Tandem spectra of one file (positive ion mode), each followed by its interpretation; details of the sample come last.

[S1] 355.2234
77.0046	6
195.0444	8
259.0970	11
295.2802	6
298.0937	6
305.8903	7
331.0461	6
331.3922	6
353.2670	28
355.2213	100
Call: Composition C21H32NaO3+; not identified further. Another ion of the same compound would help confirm this. Retention 9.2 min.

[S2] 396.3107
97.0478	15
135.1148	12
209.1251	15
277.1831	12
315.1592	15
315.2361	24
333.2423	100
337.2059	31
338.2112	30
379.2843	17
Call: Ion formula probably C23H42NO4+. Retention 9.6 min.

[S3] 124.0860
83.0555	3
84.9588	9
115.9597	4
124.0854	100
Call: Composition C6H10N3+; not identified further. A better scan would help confirm this. Retention 9.8 min.

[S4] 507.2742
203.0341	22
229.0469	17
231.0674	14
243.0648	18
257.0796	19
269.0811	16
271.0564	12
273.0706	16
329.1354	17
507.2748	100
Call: Ion formula probably C31H39O6+. A better scan would help confirm this. (p = 0.80). Retention 9.3 min.
Fragment ions: 203.0341 = C11H7O4+; 229.0469 = C13H9O4+; 243.0648 = C14H11O4+; 257.0796 = C15H13O4+; 269.0811 = C16H13O4+; 271.0564 = C15H11O5+; 329.1354 = C19H21O5+; 507.2748 = precursor

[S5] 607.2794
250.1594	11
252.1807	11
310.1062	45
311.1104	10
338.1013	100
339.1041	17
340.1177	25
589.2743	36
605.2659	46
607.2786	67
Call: Ion formula probably C37H39N2O6+. (p = 0.74). Retention 9.5 min.
Fragment ions: 250.1594 = C18H20N+; 252.1807 = C11H26NO5+; 310.1062 = C18H16NO4+; 338.1013 = C19H16NO5+; 340.1177 = C19H18NO5+; 607.2786 = precursor

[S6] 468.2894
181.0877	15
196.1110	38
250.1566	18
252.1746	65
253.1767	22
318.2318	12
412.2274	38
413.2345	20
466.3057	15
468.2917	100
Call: Losses from the precursor: C4H8 to 412.2274. Candidate ion formulas, none certain: C24H42N3O4S+ 0.09. Retention 9.2 min.

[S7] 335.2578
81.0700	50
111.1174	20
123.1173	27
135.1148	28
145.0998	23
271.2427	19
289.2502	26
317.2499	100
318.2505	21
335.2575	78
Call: Composition C21H35O3+; not identified further. Retention 9.7 min.

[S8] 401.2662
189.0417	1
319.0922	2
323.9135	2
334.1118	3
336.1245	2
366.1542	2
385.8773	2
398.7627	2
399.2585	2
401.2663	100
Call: Composition C23H38NaO4+; not identified further. Another ion of the same compound would help confirm this. Retention 9.5 min.

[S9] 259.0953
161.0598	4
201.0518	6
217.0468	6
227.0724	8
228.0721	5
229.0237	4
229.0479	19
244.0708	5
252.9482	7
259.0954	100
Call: Tentatively Xanthoxyletin, COc1c2c(cc3oc(=O)ccc13)OC(C)(C)C=C2 or a related isomer (C15H14O4, [M+H]+). (p = 0.57). Retention 9.4 min.
Fragment ions: 161.0598 = C10H9O2+; 217.0468 = C12H9O4+; 229.0479 = C13H9O4+; 259.0954 = precursor
Structure candidates for C15H14O4 [M+H]+, most likely first: 4-methoxy-8,8-dimethylpyrano[2,3-f]chromen-2-one, COc1cc(=O)oc2c3c(ccc12)OC(C)(C)C=C3 0.08; Xanthoxyletin, COc1c2c(cc3oc(=O)ccc13)OC(C)(C)C=C2 0.07; Alloxanthoxyletin, COc1cc2oc(=O)ccc2c2c1C=CC(C)(C)O2 0.05; none of these 0.80

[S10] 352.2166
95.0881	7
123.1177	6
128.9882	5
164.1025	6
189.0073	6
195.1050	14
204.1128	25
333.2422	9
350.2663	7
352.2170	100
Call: Small ions: 123.1177 C9H15+. Retention 9.2 min.

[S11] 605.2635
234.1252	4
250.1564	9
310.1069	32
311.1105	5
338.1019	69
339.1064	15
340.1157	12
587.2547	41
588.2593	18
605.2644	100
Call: Candidate ion formulas, none certain: C29H41N4O8S+ 0.12. Retention 9.4 min.

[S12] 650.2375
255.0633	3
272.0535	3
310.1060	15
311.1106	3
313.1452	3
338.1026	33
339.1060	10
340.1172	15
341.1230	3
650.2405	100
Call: Ion C38H36NO9+, likely [M+H]+ of C38H35NO9; structure open. (p = 0.74). Retention 9.4 min.
Fragment ions: 255.0633 = C15H11O4+; 272.0535 = C14H10NO5+; 310.1060 = C18H16NO4+; 338.1026 = C19H16NO5+; 340.1172 = C19H18NO5+; 650.2405 = precursor

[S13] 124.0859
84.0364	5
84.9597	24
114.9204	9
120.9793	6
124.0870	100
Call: Ion formula probably C6H10N3+. A better scan would help confirm this. Retention 9.2 min.

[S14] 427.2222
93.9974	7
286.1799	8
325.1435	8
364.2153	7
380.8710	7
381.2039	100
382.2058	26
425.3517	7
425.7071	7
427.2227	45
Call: Unassigned. Retention 9.8 min.

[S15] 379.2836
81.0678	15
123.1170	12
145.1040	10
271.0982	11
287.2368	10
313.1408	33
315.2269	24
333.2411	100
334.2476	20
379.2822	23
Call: Ion C23H39O4+, likely [M+H]+ of C23H38O4; structure open. A better scan would help confirm this. (p = 0.75). Retention 9.5 min.
Fragment ions: 123.1170 = C9H15+; 287.2368 = C20H31O+; 333.2411 = C21H33O3+; 379.2822 = precursor

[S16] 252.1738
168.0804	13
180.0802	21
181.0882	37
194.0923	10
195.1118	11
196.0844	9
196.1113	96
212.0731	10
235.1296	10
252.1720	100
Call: Ion C18H22N+, likely [M+H]+ of C18H21N; structure open. (p = 0.85). Retention 9.4 min.
Fragment ions: 168.0804 = C12H10N+; 180.0802 = C13H10N+; 196.1113 = C14H14N+; 252.1720 = precursor

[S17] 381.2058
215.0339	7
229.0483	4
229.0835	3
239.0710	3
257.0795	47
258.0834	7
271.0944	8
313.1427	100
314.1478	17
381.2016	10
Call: Ion C24H29O4+, likely [M+H]+ of C24H28O4; structure open. Likely class: Coumarins and derivatives. (p = 0.86). Retention 9.4 min.
Fragment ions: 215.0339 = C12H7O4+; 257.0795 = C15H13O4+; 271.0944 = C16H15O4+; 313.1427 = C19H21O4+; 381.2016 = precursor
Structure candidates for C24H28O4 [M+H]+, most likely first: Ponfolin, C=CC(C)(C)Oc1c2c(c(C(C)(C)C=C)c3oc(=O)ccc13)OC(C)(C)C=C2 0.48; Clausarin, C=CC(C)(C)c1cc2c(O)c3c(c(C(C)(C)C=C)c2oc1=O)OC(C)(C)C=C3 0.06; none of these 0.46

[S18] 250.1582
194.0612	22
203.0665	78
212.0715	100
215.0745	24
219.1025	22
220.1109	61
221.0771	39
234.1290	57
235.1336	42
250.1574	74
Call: Ion formula probably C18H20N+. Much of the strong signal is not assigned to this ion. Retention 9.3 min.

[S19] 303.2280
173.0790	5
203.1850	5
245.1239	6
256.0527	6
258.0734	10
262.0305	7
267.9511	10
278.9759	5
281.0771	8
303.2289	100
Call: Composition C18H32NaO2+; not identified further. Another ion of the same compound would help confirm this. Retention 9.6 min.

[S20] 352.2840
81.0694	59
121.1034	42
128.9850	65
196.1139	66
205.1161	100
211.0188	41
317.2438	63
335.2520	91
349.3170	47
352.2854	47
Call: Ion formula probably C21H38NO3+. Much of the strong signal is not assigned to this ion. Retention 9.7 min.

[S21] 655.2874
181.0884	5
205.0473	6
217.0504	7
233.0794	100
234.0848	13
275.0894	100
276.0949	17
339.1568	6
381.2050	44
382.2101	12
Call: Ion formula probably C39H43O9+. (p = 0.58). Retention 9.8 min.
Fragment ions: 205.0473 = C11H9O4+; 217.0504 = C12H9O4+; 233.0794 = C13H13O4+; 275.0894 = C15H15O5+; 339.1568 = C21H23O4+; 381.2050 = C24H29O4+
Structure candidates for C39H42O9 [M+H]+, most likely first: C=CC(C)(C)c1cc2c(OC3c4c(cc(OC)c5ccc(=O)oc45)OC(C)(C)C3O)c3c(c(C(C)(C)C=C)c2oc1=O)OC(C)(C)C=C3 (in silico) 0.15; none of these 0.85

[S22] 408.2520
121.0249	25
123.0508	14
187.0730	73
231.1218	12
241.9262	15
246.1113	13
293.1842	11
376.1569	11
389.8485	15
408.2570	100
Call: No confident match or formula. Retention 9.2 min.

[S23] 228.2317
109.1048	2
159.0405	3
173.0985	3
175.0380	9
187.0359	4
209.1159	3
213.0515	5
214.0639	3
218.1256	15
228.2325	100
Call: Ion formula probably C14H30NO+. A better scan would help confirm this. Retention 9.5 min.

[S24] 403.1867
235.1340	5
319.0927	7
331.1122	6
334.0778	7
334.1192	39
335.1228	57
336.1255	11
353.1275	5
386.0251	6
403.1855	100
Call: Ion formula probably C24H28NaO4+. A better scan would help confirm this. (p = 0.79). Retention 9.4 min.
Fragment ions: 235.1340 = C14H19O3+; 319.0927 = C18H16NaO4+; 335.1228 = C19H20NaO4+; 403.1855 = precursor

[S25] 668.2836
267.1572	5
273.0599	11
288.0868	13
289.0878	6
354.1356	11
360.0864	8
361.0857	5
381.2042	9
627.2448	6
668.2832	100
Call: Ion C39H42NO9+, likely [M+H]+ of C39H41NO9; structure open. Likely class: Quinolines and derivatives. A better scan would help confirm this. (p = 0.84). Retention 9.7 min.
Fragment ions: 267.1572 = C15H23O4+; 273.0599 = C11H13O8+; 288.0868 = C15H14NO5+; 360.0864 = C21H14NO5+; 361.0857 = C25H13O3+; 381.2042 = C24H29O4+; 668.2832 = precursor
Structure candidates for C39H41NO9 [M+H]+, most likely first: C=CC(C)(C)c1cc2c(O)c3c(c(C(C)(C)C=C)c2oc1=O)OC(C)(C)CC3c1c(OC)cc(O)c2c(=O)c3ccc(O)c(OC)c3[nH]c12 0.15; none of these 0.85

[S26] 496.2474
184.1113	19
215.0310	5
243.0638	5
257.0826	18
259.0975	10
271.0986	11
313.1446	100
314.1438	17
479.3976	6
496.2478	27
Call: Ion formula probably C32H34NO4+. (p = 0.77). Retention 9.6 min.
Fragment ions: 184.1113 = C13H14N+; 215.0310 = C12H7O4+; 243.0638 = C14H11O4+; 496.2478 = precursor

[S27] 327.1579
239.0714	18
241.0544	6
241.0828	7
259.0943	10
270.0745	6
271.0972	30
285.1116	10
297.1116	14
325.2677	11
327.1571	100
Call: Ion formula probably C20H23O4+. Retention 9.7 min.

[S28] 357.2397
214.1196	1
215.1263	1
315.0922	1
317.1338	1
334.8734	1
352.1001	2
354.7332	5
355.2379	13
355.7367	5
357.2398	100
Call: Composition C21H34NaO3+; not identified further. Another ion of the same compound would help confirm this. Retention 9.7 min.

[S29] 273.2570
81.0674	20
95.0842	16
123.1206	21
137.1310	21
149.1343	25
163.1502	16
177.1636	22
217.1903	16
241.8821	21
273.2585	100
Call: Composition C20H33+; not identified further. Retention 9.8 min.

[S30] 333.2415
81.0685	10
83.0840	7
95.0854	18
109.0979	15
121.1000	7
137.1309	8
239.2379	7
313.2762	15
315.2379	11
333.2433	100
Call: Ion formula probably C21H33O3+. Retention 9.2 min.

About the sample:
Species: Citrus sinensis
Mass spectrometer: maXis 4G
Study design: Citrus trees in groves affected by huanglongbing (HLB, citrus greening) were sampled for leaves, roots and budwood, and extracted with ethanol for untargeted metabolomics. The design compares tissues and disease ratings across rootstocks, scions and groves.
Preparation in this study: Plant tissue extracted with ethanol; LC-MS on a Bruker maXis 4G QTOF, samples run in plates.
Genotype: rootstock: Swingle
Strain: Hamlin
Health: Sick
Hlb disease rating: 3.5
Material: Roots
Title: UCR citrus Valencia Citron 2D leaf mapping
